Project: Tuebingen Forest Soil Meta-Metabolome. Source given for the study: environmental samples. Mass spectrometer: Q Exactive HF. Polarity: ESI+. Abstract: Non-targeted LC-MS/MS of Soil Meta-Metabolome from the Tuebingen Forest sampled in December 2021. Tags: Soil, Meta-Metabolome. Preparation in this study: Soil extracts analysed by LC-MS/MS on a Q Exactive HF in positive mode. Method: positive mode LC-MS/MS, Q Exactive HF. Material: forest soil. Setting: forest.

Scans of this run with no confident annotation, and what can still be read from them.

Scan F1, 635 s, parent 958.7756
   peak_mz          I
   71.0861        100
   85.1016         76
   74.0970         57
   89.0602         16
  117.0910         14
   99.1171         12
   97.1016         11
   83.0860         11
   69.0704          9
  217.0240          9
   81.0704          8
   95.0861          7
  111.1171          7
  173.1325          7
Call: Fragments with one fitting formula: 173.1325 C13H17+, 117.0910 C6H13O2+, 111.1171 C8H15+, 99.1171 C7H15+, 97.1016 C7H13+, 95.0861 C7H11+, 89.0602 C4H9O2+, 85.1016 C6H13+, 83.0860 C6H11+, 81.0704 C6H9+, 74.0970 C4H12N+, 71.0861 C5H11+, 69.0704 C5H9+. Often a marker: 89.0602 (polyethylene glycol unit); isomers are possible.

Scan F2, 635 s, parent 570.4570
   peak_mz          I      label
   89.0601        100  C4H9O2+
  133.0859         45
   74.0970         33
   57.0705         13    C4H9+
  177.1119         11 C8H17O4+
   95.0858          8   C7H11+
  191.1800          6  C14H23+
   90.0632          6
   87.0445          6  C4H7O2+
  109.1015          5   C8H13+
  121.1014          4
   71.0861          4
  107.0855          4
   81.0702          4
Call: Tentative composition C29H64NO9+. Class: Organooxygen compounds.

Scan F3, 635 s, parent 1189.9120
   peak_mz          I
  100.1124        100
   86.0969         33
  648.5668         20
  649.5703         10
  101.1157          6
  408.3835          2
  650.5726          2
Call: Fragments with one fitting formula: 100.1124 C6H14N+, 86.0969 C5H12N+. Often a marker: 86.0969 (leucine or isoleucine immonium); isomers are possible.

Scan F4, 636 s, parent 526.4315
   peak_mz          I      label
   89.0602        100
   74.0970         52
  133.0859         52
   57.0705         14    C4H9+
  177.1119         10
   90.0634          7
   71.0861          7   C5H11+
  327.2006          6
  134.0897          5
   95.0858          4   C7H11+
  250.2528          4
  526.4367          4 C27H60NO8+ (precursor)
  109.1013          3
   85.1013          3
Call: Tentative composition C27H60NO8+. Class: Organooxygen compounds.

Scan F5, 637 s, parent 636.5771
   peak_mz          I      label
   74.0969        100
   57.0705         77    C4H9+
   89.0601         74
   71.0861         64   C5H11+
   85.1016         42   C6H13+
   59.0498         35   C3H7O+
  133.0859         29
   97.1015         22   C7H13+
   83.0860         22   C6H11+
   69.0705         22    C5H9+
  111.1169         12   C8H15+
  117.0912         11 C6H13O2+
   95.0859         11   C7H11+
   81.0704         10    C6H9+
Call: Tentative composition C36H78NO7+.

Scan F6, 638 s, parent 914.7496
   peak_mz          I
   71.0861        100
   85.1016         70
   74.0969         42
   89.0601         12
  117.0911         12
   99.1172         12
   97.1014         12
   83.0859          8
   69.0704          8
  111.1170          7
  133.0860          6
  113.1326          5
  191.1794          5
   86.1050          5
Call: Fragments with one fitting formula: 117.0911 C6H13O2+, 113.1326 C8H17+, 111.1170 C8H15+, 99.1172 C7H15+, 97.1014 C7H13+, 89.0601 C4H9O2+, 85.1016 C6H13+, 83.0859 C6H11+, 74.0969 C4H12N+, 71.0861 C5H11+, 69.0704 C5H9+.

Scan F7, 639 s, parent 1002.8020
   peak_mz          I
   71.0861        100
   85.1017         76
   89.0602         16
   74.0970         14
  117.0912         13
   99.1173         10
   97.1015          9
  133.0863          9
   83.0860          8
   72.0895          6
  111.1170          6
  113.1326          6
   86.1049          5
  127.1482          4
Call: Fragments with one fitting formula: 117.0912 C6H13O2+, 113.1326 C8H17+, 111.1170 C8H15+, 99.1173 C7H15+, 97.1015 C7H13+, 89.0602 C4H9O2+, 85.1017 C6H13+, 83.0860 C6H11+, 74.0970 C4H12N+, 71.0861 C5H11+. Often a marker: 89.0602 (polyethylene glycol unit); isomers are possible.

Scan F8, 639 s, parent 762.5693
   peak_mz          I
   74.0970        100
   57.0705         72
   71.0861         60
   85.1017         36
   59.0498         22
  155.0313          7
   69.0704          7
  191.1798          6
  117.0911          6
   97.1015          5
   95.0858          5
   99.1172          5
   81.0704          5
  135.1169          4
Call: Fragments with one fitting formula: 117.0911 C6H13O2+, 97.1015 C7H13+, 85.1017 C6H13+, 74.0970 C4H12N+, 71.0861 C5H11+, 69.0704 C5H9+.

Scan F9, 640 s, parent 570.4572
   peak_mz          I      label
   89.0602        100  C4H9O2+
  133.0860         45
   74.0970         36
  216.8017         16
  177.1115         11 C8H17O4+
   57.0705          9    C4H9+
   95.0862          8   C7H11+
   71.0861          6   C5H11+
  109.1015          6   C8H13+
   81.0704          5    C6H9+
   87.0446          5  C4H7O2+
  191.1791          5  C14H23+
  173.1322          4  C13H17+
   85.1014          4
Call: Tentative composition C29H64NO9+. Class: Organooxygen compounds. A better scan would help confirm this.

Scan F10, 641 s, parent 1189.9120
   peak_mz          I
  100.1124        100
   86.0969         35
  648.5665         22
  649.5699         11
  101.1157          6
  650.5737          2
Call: Fragments with one fitting formula: 100.1124 C6H14N+, 86.0969 C5H12N+. Often a marker: 86.0969 (leucine or isoleucine immonium); isomers are possible.

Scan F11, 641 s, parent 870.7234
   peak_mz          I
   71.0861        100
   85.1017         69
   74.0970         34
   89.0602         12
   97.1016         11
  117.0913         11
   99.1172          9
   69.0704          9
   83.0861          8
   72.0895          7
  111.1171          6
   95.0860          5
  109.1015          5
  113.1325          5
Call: Fragments with one fitting formula: 117.0913 C6H13O2+, 111.1171 C8H15+, 99.1172 C7H15+, 97.1016 C7H13+, 95.0860 C7H11+, 89.0602 C4H9O2+, 85.1017 C6H13+, 83.0861 C6H11+, 74.0970 C4H12N+, 71.0861 C5H11+, 69.0704 C5H9+.

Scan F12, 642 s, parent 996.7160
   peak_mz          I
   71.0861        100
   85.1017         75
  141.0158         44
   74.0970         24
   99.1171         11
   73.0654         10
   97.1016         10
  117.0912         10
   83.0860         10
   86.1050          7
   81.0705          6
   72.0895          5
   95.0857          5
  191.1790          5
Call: Fragments with one fitting formula: 117.0912 C6H13O2+, 99.1171 C7H15+, 97.1016 C7H13+, 95.0857 C7H11+, 85.1017 C6H13+, 83.0860 C6H11+, 74.0970 C4H12N+, 73.0654 C4H9O+, 71.0861 C5H11+.

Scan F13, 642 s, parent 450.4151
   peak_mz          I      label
   74.0970        100
   89.0602         35
  133.0861         18
   57.0706         12    C4H9+
  239.1487         10
   75.1002          5
   95.0858          5   C7H11+
   81.0700          5    C6H9+
   71.0860          4   C5H11+
   69.0702          4
  177.1116          4
  109.1013          3
  135.1165          3
  157.1007          3
Call: Tentative composition C25H56NO5+.

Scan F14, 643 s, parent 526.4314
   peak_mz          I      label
   89.0602        100
  133.0859         52
   74.0970         39
  177.1123         10
   57.0706         10    C4H9+
  303.3239          7
  327.2014          6 C14H31O8+ loss of C13H29N
   90.0633          5
  191.1788          4
  526.4268          4 C27H60NO8+ (precursor)
  134.0887          4
   95.0858          4
   71.0861          4
  469.4036          3
Call: Tentative composition C27H60NO8+. Class: Organooxygen compounds.

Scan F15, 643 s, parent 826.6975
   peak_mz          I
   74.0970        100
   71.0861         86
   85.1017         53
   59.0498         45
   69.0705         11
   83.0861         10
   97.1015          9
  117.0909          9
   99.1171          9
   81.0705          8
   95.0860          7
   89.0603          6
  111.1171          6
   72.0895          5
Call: Fragments with one fitting formula: 117.0909 C6H13O2+, 111.1171 C8H15+, 99.1171 C7H15+, 97.1015 C7H13+, 95.0860 C7H11+, 89.0603 C4H9O2+, 85.1017 C6H13+, 83.0861 C6H11+, 81.0705 C6H9+, 74.0970 C4H12N+, 71.0861 C5H11+.

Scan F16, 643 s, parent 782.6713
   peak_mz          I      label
   74.0970        100
   57.0705         78    C4H9+
   71.0861         61   C5H11+
   85.1017         44   C6H13+
   59.0498         42   C3H7O+
  117.0911         10 C6H13O2+
   99.1172          9   C7H15+
  216.8813          8
   69.0704          8    C5H9+
  191.1799          6  C14H23+
   81.0705          6    C6H9+
   83.0860          6   C6H11+
   97.1016          6   C7H13+
   95.0859          6   C7H11+
Call: Tentative composition C43H92NO10+.

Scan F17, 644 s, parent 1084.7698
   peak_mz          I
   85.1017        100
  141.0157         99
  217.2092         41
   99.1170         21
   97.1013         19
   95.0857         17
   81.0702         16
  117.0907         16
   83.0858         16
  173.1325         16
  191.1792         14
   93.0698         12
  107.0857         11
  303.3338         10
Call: Fragments with one fitting formula: 173.1325 C13H17+, 107.0857 C8H11+, 99.1170 C7H15+, 97.1013 C7H13+, 95.0857 C7H11+, 93.0698 C7H9+, 85.1017 C6H13+, 83.0858 C6H11+, 81.0702 C6H9+.

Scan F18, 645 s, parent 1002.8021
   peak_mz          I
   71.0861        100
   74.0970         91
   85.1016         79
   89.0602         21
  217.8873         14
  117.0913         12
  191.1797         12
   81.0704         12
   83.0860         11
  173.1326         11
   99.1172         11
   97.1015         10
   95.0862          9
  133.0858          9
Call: Fragments with one fitting formula: 173.1326 C13H17+, 117.0913 C6H13O2+, 99.1172 C7H15+, 97.1015 C7H13+, 95.0862 C7H11+, 89.0602 C4H9O2+, 85.1016 C6H13+, 83.0860 C6H11+, 81.0704 C6H9+, 74.0970 C4H12N+, 71.0861 C5H11+. Often a marker: 89.0602 (polyethylene glycol unit); isomers are possible.

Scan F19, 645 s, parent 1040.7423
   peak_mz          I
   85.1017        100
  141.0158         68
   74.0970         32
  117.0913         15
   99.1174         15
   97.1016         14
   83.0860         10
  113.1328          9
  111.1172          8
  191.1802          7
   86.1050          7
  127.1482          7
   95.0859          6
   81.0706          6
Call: Fragments with one fitting formula: 127.1482 C9H19+, 117.0913 C6H13O2+, 113.1328 C8H17+, 111.1172 C8H15+, 99.1174 C7H15+, 97.1016 C7H13+, 95.0859 C7H11+, 85.1017 C6H13+, 83.0860 C6H11+, 74.0970 C4H12N+.

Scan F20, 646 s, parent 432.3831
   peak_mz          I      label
  432.3832        100 C28H50NO2+ (precursor)
   92.0498         46   C6H6N+
  110.0603         12  C6H8NO+
   74.0968         11  C4H12N+
   57.0705          4    C4H9+
   89.0601          3
   71.0861          3   C5H11+
   93.0527          2
   81.0702          2    C6H9+
  133.0860          2
   95.0860          2
   69.0704          1
  101.1385          1
  332.7457          1
Call: A weak lead: FA 22:0 ester of 3-pyridinemethanol, C28H49NO2, [M+H]+.

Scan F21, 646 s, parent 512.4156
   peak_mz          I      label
   89.0602        100  C4H9O2+
   74.0970         83
  133.0859         50
   57.0706         19    C4H9+
  512.4153         12 C26H58NO8+ (precursor)
  177.1117         11 C8H17O4+
   71.0861          9   C5H11+
  327.2010          6 C14H31O8+ loss of C12H27N
   75.1003          5
   81.0702          5    C6H9+
   85.1019          4   C6H13+
   95.0858          4   C7H11+
   90.0630          4
  303.3106          4
Call: Tentative composition C26H58NO8+. Class: Organooxygen compounds.

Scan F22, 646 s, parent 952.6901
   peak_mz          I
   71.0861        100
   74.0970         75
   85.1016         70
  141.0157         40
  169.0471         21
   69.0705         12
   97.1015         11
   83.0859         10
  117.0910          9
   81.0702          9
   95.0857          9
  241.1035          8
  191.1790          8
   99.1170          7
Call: Fragments with one fitting formula: 117.0910 C6H13O2+, 99.1170 C7H15+, 97.1015 C7H13+, 95.0857 C7H11+, 85.1016 C6H13+, 83.0859 C6H11+, 81.0702 C6H9+, 74.0970 C4H12N+, 71.0861 C5H11+, 69.0705 C5H9+.

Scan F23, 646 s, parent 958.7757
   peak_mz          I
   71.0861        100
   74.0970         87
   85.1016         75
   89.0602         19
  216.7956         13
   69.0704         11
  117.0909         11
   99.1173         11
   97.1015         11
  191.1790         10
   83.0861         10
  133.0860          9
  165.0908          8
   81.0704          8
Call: Fragments with one fitting formula: 117.0909 C6H13O2+, 99.1173 C7H15+, 97.1015 C7H13+, 89.0602 C4H9O2+, 85.1016 C6H13+, 83.0861 C6H11+, 81.0704 C6H9+, 74.0970 C4H12N+, 71.0861 C5H11+, 69.0704 C5H9+. Often a marker: 89.0602 (polyethylene glycol unit); isomers are possible.

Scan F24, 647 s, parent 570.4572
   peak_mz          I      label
   74.0970        100
   89.0602         69  C4H9O2+
  133.0860         30
   57.0705         20    C4H9+
  443.2699         14
  191.1794         10  C14H23+
  177.1117          8 C8H17O4+
  387.2083          7
   95.0858          6   C7H11+
  109.1011          6   C8H13+
  331.1441          5
   81.0703          5    C6H9+
  499.3310          4
   71.0860          4   C5H11+
Call: Tentative composition C29H64NO9+. Class: Organooxygen compounds.

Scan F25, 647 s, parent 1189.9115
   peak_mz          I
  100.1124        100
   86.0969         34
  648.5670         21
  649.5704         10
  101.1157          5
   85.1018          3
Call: Fragments with one fitting formula: 100.1124 C6H14N+, 86.0969 C5H12N+. Often a marker: 86.0969 (leucine or isoleucine immonium); isomers are possible.

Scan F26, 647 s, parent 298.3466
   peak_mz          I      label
  298.3465        100 C20H44N+ (precursor)
   74.0970         16  C4H12N+
  253.1950          4
   57.0704          4    C4H9+
  211.1481          3
  155.0850          2
  145.1003          2
  133.1012          2
  197.1315          2
   71.0859          2   C5H11+
  131.0850          1
  159.1165          1
  109.1012          1
  255.2103          1
Call: Composition C20H44N+; not identified further. Class: Organonitrogen compounds. A better scan would help confirm this.

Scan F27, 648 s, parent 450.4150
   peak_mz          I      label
   74.0970        100
   89.0601         35
   57.0705         17    C4H9+
  133.0858         16
  216.9888          9
  450.4121          9 C25H56NO5+ (precursor)
   95.0856          7   C7H11+
  239.1486          7
   71.0859          6   C5H11+
   75.1002          5
   69.0703          4    C5H9+
   81.0701          4    C6H9+
  135.1164          4
   85.1015          3
Call: Composition C25H56NO5+; not identified further. A better scan would help confirm this.

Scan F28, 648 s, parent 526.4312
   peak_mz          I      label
   89.0601        100
  133.0860         48
   74.0970         31
  177.1124         11
   57.0706          8    C4H9+
  526.4311          6 C27H60NO8+ (precursor)
  327.2004          6
   90.0632          5
   95.0854          5   C7H11+
  250.2517          4
   71.0859          4   C5H11+
   87.0442          4
  303.3315          3
   69.0703          3
Call: Tentative composition C27H60NO8+. Class: Organooxygen compounds.

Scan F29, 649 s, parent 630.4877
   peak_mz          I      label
   74.0970        100  C4H12N+
  328.2628         25
   57.0705         20    C4H9+
   95.0858         14   C7H11+
  109.1015         12   C8H13+
  270.2221         11 C19H28N+
   81.0704         10    C6H9+
  191.1793          9  C14H23+
  173.1325          9  C13H17+
  269.2255          9
  287.2365          9
  121.1012          8
  133.1011          8
  107.0854          7   C8H11+
Call: Tentative composition C42H64NO3+. This ion alone may not settle the call.
